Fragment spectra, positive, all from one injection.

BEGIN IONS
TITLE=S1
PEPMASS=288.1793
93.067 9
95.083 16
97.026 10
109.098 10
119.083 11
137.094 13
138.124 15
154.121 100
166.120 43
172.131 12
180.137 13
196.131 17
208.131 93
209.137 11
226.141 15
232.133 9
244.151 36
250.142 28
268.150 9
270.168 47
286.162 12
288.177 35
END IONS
Tentative composition C14H26NO5+. This scan alone may not settle the call. tR 73 s.

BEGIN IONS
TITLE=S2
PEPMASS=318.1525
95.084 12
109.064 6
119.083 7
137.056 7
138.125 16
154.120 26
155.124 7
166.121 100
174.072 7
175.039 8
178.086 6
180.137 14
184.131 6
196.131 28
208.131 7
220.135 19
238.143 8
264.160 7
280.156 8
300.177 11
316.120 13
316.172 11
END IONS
Tentative formulas, best first: C12H25NNaO7+, score 0.09. tR 83 s.

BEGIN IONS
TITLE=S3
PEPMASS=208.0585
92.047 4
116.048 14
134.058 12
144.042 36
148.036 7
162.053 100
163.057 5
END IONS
Ion formula C10H10NO4+; adduct and structure open. tR 85 s.

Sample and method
Source: Homo sapiens
Instrument: maXis
Preparation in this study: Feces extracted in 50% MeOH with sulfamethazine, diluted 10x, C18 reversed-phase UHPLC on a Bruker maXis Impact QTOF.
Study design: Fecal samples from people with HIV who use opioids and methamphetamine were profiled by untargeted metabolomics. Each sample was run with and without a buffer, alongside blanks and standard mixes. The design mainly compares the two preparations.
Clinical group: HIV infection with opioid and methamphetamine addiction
Material: feces
Method: C18 RP-UHPLC, Bruker maXis Impact
Treatment: no buffer
Extract: 50% methanol
Dataset: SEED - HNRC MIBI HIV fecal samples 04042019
Keywords: CMI, SEED, HIV, fecal, Human
